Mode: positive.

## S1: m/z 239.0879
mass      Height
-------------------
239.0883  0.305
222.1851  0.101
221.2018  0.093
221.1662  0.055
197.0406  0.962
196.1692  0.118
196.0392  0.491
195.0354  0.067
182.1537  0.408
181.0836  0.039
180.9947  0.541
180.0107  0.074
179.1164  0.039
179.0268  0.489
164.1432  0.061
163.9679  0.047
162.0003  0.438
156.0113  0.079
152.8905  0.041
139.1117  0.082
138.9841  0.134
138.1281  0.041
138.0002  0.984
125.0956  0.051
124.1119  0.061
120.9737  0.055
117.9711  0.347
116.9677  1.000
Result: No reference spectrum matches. Formula: undetermined. Losses from the precursor: C3H6 to 197.0406. Small ions: 139.1117 C9H15O+. RT 85.0 min.

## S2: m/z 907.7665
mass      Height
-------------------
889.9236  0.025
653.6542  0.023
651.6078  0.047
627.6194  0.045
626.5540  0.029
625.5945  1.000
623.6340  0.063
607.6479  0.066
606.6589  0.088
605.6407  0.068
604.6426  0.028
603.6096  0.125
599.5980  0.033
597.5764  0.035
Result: Tentative composition C57H104NaO6+. A better scan would help confirm this. RT 71.4 min.

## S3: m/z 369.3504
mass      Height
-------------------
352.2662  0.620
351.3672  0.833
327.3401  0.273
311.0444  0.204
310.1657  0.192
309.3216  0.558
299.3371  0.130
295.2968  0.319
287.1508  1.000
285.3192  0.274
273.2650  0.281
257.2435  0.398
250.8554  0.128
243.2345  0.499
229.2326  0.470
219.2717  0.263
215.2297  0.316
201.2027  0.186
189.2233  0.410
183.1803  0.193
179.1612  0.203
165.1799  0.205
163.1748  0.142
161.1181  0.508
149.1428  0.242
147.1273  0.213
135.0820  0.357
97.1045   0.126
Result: The ion is C27H45+. A better scan would help confirm this. Much of the strong signal is not assigned to this ion. RT 78.0 min.

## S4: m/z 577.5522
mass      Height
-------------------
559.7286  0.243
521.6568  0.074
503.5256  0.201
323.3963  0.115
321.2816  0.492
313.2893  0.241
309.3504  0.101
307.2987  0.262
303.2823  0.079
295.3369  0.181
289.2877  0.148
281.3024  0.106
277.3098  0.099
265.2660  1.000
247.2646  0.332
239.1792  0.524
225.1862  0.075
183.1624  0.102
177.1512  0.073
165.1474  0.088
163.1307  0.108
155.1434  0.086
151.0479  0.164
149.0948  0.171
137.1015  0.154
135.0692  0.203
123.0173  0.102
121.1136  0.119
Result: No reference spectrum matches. Formula: undetermined. Small ions: 155.1434 C10H19O+. RT 72.7 min.

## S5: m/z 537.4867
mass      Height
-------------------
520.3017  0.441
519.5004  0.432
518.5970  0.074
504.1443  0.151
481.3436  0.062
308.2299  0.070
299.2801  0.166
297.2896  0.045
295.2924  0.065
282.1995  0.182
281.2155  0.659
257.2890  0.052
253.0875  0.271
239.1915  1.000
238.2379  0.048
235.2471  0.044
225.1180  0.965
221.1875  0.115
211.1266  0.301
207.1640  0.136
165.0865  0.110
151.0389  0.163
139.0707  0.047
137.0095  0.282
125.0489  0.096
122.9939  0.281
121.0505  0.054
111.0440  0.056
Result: The ion is C34H65O4+. A better scan would help confirm this. RT 70.9 min.

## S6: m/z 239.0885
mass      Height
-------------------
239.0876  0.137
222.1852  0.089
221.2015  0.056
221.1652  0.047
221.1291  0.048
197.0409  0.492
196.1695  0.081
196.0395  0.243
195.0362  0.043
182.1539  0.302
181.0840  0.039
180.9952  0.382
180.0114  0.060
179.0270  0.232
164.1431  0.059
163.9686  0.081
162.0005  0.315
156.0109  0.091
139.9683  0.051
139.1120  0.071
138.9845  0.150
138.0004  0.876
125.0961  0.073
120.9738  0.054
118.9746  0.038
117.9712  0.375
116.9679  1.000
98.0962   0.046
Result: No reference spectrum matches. Formula: undetermined. Losses from the precursor: C3H6 to 197.0409. Small ions: 139.1120 C9H15O+, 125.0961 C8H13O+. RT 83.9 min.

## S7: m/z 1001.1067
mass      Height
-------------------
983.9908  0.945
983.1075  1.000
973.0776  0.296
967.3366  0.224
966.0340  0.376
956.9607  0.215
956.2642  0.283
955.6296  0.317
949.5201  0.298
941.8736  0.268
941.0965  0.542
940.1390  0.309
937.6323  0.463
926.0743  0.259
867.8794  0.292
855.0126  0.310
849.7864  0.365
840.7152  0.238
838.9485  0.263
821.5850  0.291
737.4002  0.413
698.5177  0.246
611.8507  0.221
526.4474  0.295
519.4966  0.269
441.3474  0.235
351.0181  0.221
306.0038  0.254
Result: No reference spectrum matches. Formula: undetermined. Losses from the precursor: C2H4 to 973.0776, C2H5NO2 to 926.0743. RT 77.4 min.

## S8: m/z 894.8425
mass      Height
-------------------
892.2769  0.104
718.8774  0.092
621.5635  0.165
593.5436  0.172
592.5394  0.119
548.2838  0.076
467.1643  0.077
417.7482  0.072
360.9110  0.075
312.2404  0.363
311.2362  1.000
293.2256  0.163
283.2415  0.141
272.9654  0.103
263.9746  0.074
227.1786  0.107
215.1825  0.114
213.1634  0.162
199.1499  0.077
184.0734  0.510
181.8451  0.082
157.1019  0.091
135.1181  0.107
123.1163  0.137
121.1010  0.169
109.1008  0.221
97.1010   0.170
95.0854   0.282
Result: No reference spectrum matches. Formula: undetermined. Small ions: 123.1163 C9H15+, 121.1010 C9H13+, 109.1008 C8H13+, 97.1010 C7H13+, 95.0854 C7H11+. RT 72.2 min.

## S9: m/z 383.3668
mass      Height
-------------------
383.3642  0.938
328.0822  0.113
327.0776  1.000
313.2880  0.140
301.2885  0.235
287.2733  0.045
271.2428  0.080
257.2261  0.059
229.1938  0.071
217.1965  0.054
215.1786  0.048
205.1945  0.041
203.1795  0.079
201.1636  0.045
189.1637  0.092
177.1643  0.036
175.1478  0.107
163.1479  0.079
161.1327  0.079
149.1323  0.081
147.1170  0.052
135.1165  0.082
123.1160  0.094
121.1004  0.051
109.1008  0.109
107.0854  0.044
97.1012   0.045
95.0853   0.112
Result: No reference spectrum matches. Formula: undetermined. Small ions: 163.1479 C12H19+, 161.1327 C12H17+, 149.1323 C11H17+, 147.1170 C11H15+, 135.1165 C10H15+, 121.1004 C9H13+, 109.1008 C8H13+, 95.0853 C7H11+. RT 75.5 min.

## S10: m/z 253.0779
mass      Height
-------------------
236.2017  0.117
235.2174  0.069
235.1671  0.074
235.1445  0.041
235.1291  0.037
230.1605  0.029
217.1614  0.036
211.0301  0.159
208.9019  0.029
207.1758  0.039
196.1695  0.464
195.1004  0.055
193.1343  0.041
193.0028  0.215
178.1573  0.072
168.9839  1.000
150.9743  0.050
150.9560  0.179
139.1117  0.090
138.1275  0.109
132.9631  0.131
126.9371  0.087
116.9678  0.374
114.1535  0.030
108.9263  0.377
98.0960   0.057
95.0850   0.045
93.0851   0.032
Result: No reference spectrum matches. Formula: undetermined. Small ions: 98.0960 C6H12N+. RT 84.1 min.

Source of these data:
Organism: Homo sapiens
Instrument: LTQ Orbitrap Velos
Preparation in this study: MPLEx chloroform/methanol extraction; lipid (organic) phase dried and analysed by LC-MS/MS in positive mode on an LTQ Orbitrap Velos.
This injection: material: Calu-3 2B4 cells; time: 24 hours; method: lipidomics, positive mode; treatment: mock infection
Title: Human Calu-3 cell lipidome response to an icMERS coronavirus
